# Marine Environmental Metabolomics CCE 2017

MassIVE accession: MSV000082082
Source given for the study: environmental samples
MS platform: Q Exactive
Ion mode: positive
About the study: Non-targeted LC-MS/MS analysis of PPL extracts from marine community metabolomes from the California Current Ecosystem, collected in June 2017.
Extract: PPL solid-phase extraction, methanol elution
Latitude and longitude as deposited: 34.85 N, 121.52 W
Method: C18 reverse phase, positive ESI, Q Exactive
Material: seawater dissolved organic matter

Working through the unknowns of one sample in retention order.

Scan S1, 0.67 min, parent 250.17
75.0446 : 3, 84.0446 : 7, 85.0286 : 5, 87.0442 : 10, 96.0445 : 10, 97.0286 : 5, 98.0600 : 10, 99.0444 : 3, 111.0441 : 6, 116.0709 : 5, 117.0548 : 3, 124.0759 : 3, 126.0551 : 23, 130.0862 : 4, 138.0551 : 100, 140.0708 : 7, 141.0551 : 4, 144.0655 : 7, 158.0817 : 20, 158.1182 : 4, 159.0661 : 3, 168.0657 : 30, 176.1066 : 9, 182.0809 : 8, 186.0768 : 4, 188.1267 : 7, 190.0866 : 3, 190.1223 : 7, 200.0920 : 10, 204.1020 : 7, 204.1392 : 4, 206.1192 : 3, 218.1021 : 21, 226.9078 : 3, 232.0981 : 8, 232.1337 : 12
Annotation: No confident formula. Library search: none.

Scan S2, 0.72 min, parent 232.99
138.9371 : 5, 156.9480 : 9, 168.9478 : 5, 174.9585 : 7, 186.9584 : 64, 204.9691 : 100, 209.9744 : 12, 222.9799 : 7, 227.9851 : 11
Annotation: Likely inorganic or metal-containing ion. (p = 0.80)

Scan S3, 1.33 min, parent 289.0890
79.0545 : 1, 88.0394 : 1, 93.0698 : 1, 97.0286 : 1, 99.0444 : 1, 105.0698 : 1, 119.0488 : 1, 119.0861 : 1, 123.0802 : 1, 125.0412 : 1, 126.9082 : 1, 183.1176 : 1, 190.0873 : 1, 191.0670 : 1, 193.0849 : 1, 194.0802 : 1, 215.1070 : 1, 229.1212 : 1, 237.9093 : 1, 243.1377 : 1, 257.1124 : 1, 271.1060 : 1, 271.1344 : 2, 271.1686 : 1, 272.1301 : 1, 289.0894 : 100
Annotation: Small ions: 119.0861 C9H11+, 105.0698 C8H9+, 99.0444 C5H7O2+, 97.0286 C5H5O2+, 93.0698 C7H9+, 88.0394 C3H6NO2+, 79.0545 C6H7+. No confident formula. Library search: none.

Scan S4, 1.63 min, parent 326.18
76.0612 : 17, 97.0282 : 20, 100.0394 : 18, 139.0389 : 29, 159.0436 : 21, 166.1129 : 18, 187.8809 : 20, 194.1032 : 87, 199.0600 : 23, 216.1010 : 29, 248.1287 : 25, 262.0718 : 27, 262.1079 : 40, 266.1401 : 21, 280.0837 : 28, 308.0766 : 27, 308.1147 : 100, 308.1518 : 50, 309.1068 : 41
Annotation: Small ions: 139.0389 C7H7O3+, 100.0394 C4H6NO2+. No confident formula. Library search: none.

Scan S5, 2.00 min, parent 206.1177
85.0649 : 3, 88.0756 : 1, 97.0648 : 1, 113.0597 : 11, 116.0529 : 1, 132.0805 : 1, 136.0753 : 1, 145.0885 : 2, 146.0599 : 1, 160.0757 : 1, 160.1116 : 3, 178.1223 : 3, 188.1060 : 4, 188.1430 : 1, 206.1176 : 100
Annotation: Small ions: 160.1116 C11H14N+, 113.0597 C6H9O2+, 97.0648 C6H9O+, 88.0756 C4H10NO+, 85.0649 C5H9O+. No confident formula. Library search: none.

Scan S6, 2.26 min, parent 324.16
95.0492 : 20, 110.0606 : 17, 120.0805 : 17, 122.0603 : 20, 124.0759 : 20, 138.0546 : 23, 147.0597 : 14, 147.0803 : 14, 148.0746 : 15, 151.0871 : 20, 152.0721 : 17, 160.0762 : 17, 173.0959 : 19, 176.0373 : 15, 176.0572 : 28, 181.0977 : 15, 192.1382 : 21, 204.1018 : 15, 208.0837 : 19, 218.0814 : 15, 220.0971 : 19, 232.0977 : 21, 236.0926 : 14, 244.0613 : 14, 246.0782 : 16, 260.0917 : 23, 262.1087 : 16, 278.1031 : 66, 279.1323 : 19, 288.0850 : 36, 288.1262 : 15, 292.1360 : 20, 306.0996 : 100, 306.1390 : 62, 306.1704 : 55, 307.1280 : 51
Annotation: Small ions: 151.0871 C8H11N2O+, 124.0759 C7H10NO+, 122.0603 C7H8NO+, 120.0805 C8H10N+, 110.0606 C6H8NO+, 95.0492 C6H7O+. Commonly read as 120.0805 (phenylalanine immonium), though other structures fit. No confident formula. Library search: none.

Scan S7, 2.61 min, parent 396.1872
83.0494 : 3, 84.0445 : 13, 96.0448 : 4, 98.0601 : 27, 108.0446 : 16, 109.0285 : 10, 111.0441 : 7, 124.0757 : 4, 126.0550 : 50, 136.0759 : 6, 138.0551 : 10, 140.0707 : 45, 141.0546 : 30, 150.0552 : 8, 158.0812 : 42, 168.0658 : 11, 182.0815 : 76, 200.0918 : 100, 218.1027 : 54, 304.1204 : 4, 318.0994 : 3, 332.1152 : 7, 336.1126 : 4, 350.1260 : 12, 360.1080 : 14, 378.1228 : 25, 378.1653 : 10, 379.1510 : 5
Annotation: Small ions: 168.0658 C8H10NO3+, 158.0812 C7H12NO3+, 141.0546 C7H9O3+, 140.0707 C7H10NO2+, 138.0551 C7H8NO2+, 136.0759 C8H10NO+, 126.0550 C6H8NO2+, 111.0441 C6H7O2+, 109.0285 C6H5O2+, 108.0446 C6H6NO+, 98.0601 C5H8NO+, 84.0445 C4H6NO+. No confident formula. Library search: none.

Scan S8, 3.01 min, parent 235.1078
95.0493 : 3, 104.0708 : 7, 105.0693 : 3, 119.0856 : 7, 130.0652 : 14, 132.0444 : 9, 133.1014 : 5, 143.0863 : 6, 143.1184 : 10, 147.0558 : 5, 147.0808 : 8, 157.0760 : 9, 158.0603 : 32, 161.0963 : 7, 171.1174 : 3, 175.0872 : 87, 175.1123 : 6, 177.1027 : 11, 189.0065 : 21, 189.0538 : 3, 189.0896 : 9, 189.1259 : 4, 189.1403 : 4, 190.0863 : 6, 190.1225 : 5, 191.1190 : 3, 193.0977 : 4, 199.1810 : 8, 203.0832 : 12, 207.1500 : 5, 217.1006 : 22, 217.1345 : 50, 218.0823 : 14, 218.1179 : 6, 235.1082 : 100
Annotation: Small ions: 157.0760 C10H9N2+, 143.1184 C7H15N2O+, 133.1014 C10H13+, 130.0652 C9H8N+, 119.0856 C9H11+. Commonly read as 130.0652 (indole methylene), though other structures fit. No confident formula. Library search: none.

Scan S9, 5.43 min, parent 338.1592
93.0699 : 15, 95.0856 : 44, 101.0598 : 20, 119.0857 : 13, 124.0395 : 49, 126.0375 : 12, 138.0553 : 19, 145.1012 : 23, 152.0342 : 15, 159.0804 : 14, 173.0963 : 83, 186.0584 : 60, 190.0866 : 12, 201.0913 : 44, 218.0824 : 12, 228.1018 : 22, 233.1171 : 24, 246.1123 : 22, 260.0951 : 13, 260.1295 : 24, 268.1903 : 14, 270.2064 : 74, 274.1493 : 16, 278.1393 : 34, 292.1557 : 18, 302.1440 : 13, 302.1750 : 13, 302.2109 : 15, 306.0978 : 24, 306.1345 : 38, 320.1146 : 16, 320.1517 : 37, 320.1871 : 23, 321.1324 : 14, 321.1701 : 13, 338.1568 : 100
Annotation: Small ions: 138.0553 C7H8NO2+, 124.0395 C6H6NO2+, 119.0857 C9H11+, 101.0598 C5H9O2+, 95.0856 C7H11+, 93.0699 C7H9+. No confident formula. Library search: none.

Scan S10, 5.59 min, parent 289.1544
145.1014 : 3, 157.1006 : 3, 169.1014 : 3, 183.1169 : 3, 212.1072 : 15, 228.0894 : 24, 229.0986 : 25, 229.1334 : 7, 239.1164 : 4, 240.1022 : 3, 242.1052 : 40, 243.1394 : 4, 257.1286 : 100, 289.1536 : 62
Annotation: No confident formula. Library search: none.

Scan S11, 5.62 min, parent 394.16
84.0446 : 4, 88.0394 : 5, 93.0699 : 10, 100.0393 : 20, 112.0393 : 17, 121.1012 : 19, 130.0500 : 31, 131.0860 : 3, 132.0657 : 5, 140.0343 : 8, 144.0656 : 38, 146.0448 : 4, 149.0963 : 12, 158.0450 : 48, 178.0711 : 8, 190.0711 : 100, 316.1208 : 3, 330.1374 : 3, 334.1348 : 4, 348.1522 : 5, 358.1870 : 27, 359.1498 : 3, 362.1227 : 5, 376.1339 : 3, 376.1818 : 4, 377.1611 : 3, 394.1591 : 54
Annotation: Small ions: 158.0450 C6H8NO4+, 149.0963 C10H13O+, 144.0656 C6H10NO3+, 140.0343 C6H6NO3+, 130.0500 C5H8NO3+, 121.1012 C9H13+, 112.0393 C5H6NO2+, 100.0393 C4H6NO2+, 93.0699 C7H9+, 88.0394 C3H6NO2+. No confident formula. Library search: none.

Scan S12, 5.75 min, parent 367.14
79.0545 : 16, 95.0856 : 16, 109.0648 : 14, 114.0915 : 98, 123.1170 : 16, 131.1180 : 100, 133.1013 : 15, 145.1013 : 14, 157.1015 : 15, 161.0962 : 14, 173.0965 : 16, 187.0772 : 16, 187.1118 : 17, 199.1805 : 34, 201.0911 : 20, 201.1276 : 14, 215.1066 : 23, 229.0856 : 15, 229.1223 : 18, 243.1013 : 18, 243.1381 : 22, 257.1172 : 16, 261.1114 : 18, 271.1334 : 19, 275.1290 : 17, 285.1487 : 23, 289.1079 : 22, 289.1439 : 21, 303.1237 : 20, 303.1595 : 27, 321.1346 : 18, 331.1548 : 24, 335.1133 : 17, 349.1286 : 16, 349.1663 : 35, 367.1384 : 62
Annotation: Small ions: 133.1013 C10H13+, 131.1180 C6H15N2O+, 123.1170 C9H15+, 114.0915 C6H12NO+, 109.0648 C7H9O+, 95.0856 C7H11+, 79.0545 C6H7+. No confident formula. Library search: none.

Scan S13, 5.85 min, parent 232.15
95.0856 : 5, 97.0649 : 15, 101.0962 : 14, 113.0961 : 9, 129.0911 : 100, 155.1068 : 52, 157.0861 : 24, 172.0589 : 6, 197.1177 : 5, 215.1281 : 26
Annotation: No confident formula. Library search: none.

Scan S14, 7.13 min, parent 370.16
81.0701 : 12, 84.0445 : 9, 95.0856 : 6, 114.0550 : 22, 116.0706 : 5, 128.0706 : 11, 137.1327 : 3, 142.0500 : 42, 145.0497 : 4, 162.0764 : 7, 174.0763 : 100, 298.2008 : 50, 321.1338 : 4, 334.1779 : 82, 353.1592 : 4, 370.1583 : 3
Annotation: Small ions: 162.0764 C6H12NO4+, 142.0500 C6H8NO3+, 128.0706 C6H10NO2+, 114.0550 C5H8NO2+, 95.0856 C7H11+, 84.0445 C4H6NO+, 81.0701 C6H9+. No confident formula. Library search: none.

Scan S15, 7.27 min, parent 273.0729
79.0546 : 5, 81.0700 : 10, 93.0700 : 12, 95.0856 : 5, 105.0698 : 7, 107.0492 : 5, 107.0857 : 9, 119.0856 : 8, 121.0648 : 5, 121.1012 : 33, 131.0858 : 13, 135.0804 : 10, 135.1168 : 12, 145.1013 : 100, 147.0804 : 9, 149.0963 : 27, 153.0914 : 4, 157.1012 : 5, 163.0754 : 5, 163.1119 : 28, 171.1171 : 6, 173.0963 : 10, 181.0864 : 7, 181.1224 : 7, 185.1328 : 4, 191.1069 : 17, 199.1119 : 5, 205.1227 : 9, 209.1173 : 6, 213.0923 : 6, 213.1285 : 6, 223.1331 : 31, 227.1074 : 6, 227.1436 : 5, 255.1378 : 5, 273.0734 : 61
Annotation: Small ions: 149.0963 C10H13O+, 135.0804 C9H11O+, 131.0858 C10H11+, 121.1012 C9H13+, 119.0856 C9H11+, 107.0857 C8H11+, 107.0492 C7H7O+, 105.0698 C8H9+, 95.0856 C7H11+, 93.0700 C7H9+, 81.0700 C6H9+, 79.0546 C6H7+. No confident formula. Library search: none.
